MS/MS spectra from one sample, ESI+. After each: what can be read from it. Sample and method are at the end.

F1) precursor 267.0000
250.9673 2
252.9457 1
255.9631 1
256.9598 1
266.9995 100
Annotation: Likely inorganic or metal-containing ion. Confidence 0.80. RT = 34.9 min

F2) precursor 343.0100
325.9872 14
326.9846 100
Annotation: Likely inorganic or metal-containing ion. A better scan would help confirm this. Confidence 0.57. RT = 35.0 min

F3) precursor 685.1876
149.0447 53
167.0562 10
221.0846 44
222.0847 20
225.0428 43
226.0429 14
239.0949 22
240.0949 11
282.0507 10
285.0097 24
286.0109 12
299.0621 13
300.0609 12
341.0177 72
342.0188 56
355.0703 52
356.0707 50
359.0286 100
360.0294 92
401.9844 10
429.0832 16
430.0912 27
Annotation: Likely siloxane background ion. Confidence 0.95. RT = 35.1 min

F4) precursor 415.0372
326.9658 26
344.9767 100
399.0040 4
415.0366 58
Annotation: Likely inorganic or metal-containing ion. Confidence 0.80. RT = 35.3 min

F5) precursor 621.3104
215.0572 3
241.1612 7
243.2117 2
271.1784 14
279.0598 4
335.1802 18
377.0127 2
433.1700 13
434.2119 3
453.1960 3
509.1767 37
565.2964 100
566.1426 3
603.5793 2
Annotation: The ion is C33H51O7P2+. A better scan would help confirm this. Some main peaks are unassigned, so the spectrum may be mixed. RT = 35.7 min

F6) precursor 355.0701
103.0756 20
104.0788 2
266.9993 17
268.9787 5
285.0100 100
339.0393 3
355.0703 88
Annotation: Likely siloxane background ion. Confidence 0.95. RT = 35.8 min

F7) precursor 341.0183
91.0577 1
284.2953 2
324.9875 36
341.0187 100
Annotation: Candidate ion formulas, none certain: C14H14ClN2O2S2+ (score 0.15, explains 67%). RT = 35.8 min

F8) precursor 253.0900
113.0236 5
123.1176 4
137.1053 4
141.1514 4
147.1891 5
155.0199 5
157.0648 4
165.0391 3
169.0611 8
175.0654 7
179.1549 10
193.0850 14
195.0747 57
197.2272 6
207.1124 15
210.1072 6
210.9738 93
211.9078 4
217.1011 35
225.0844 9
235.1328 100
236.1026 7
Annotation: Small ions: 169.0611 C7H9N2O3+, 113.0236 C5H5O3+. RT = 36.0 min

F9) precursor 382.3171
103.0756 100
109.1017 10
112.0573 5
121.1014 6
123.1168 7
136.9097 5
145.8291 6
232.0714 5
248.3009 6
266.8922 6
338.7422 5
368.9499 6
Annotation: Small ions: 123.1168 C9H15+, 121.1014 C9H13+, 109.1017 C8H13+, 103.0756 C5H11O2+. RT = 36.0 min

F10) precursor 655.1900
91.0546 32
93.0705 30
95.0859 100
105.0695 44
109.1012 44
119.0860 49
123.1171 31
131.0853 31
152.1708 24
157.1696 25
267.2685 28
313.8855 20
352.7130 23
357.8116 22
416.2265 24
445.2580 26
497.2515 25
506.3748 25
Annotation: Small ions: 157.1696 C9H21N2+, 131.0853 C10H11+, 123.1171 C9H15+, 119.0860 C9H11+, 109.1012 C8H13+, 105.0695 C8H9+, 95.0859 C7H11+, 93.0705 C7H9+, 91.0546 C7H7+. RT = 36.7 min

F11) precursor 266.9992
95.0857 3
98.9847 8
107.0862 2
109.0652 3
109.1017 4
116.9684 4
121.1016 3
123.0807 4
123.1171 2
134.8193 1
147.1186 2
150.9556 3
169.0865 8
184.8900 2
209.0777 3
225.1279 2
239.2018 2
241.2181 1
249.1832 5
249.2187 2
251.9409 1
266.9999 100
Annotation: Not annotated. RT = 36.9 min

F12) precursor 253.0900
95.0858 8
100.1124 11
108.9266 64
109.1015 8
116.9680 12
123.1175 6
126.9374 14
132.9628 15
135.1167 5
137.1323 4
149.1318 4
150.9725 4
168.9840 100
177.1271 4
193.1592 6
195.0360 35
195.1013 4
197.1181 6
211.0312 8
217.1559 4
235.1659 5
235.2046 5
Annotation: Small ions: 123.1175 C9H15+, 109.1015 C8H13+, 95.0858 C7H11+. RT = 37.0 min

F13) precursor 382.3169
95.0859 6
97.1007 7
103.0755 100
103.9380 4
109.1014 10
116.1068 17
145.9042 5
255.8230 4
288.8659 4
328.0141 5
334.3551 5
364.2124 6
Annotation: Small ions: 109.1014 C8H13+, 103.0755 C5H11O2+, 97.1007 C7H13+, 95.0859 C7H11+. RT = 37.2 min

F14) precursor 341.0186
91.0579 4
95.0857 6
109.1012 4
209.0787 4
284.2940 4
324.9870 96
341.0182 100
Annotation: Small ions: 95.0857 C7H11+. Candidate ion formulas, none certain: C10H15O9P2+ (score 0.50, explains 64%); C12H15KO7P+ (score 0.10, explains 64%). RT = 37.5 min

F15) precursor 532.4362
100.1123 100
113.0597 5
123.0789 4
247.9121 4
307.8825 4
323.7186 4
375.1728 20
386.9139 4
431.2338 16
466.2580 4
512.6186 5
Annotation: Tentative composition C33H58NO4+. A better scan would help confirm this. Confidence 0.76. RT = 38.1 min.
Peak assignments: m/z 100.1123 C6H14N+; m/z 113.0597 C6H9O2+

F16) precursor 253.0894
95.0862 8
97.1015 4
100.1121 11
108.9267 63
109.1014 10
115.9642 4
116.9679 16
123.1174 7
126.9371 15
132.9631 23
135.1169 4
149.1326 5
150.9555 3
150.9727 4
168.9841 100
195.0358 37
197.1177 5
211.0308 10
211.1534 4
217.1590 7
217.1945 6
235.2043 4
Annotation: Small ions: 149.1326 C11H17+, 123.1174 C9H15+, 109.1014 C8H13+, 95.0862 C7H11+. RT = 38.2 min

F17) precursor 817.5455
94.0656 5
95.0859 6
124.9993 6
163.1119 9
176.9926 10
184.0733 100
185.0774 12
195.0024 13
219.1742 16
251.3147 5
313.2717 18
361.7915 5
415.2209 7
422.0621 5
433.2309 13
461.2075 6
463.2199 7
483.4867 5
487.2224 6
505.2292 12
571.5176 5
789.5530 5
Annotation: Small ions: 163.1119 C11H15O+, 95.0859 C7H11+, 94.0656 C6H8N+. RT = 38.6 min

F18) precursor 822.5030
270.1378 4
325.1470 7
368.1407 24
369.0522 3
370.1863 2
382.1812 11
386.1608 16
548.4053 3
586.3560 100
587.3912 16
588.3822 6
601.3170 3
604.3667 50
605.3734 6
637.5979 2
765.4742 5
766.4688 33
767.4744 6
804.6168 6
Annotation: C48H69N3NaO7+; most likely C48H69N3O7 as [M+Na]+. No structure assigned. A better scan would help confirm this. Confidence 0.83. RT = 38.9 min.
Peak assignments: m/z 382.1812 C26H24NO2+; m/z 386.1608 C21H24NO6+; m/z 586.3560 C37H48NO5+; m/z 604.3667 C37H50NO6+; m/z 765.4742 C47H66NaO7+
Chance of each structure for C48H69N3O7 [M+Na]+: CC(C)(C)c1cc(Cn2c(=O)n(Cc3cc(C(C)(C)C)c(O)c(C(C)(C)C)c3)c(=O)n(Cc3cc(C(C)(C)C)c(O)c(C(C)(C)CO)c3)c2=O)cc(C(C)(C)C)c1O (in silico): 0.05; CC(C)(C)c1cc(Cn2c(=O)n(Cc3cc(C(C)(C)C)c(O)c(C(C)(C)C)c3)c(=O)n(C(O)c3cc(C(C)(C)C)c(O)c(C(C)(C)C)c3)c2=O)cc(C(C)(C)C)c1O (in silico): 0.03; CC(C)(C)c1cc(Cn2c(=O)n(Cc3cc(C(C)(C)C)c(O)c(C(C)(C)C)c3)c(=O)n(Cc3cc(C(C)(C)C)c(O)c(C(C)(C)C)c3O)c2=O)cc(C(C)(C)C)c1O (in silico): 0.03; something else: 0.89

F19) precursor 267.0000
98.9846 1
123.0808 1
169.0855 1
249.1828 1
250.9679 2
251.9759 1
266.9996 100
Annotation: Likely inorganic or metal-containing ion. A better scan would help confirm this. Confidence 0.78. RT = 39.2 min

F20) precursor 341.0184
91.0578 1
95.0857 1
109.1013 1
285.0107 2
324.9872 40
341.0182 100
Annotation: Candidate ion formulas, none certain: C14H14ClN2O2S2+ (score 0.20, explains 77%). RT = 39.2 min

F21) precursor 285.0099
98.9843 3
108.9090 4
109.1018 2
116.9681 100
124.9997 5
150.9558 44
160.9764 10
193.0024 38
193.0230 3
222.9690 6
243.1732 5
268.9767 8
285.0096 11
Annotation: Likely inorganic or metal-containing ion. Confidence 0.80. RT = 39.3 min

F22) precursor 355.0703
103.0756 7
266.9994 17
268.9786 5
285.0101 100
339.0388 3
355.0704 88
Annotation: Likely siloxane background ion. Confidence 0.95. RT = 39.3 min

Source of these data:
Sample origin: Mus musculus
Acquired on: LTQ Orbitrap Velos
Time: 2 days
Material: lung
Method: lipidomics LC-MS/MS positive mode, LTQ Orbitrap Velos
Treatment: mock infection (PBS)
Data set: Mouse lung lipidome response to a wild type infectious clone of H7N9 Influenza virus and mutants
Tags: omics, lipidomics, H7N9
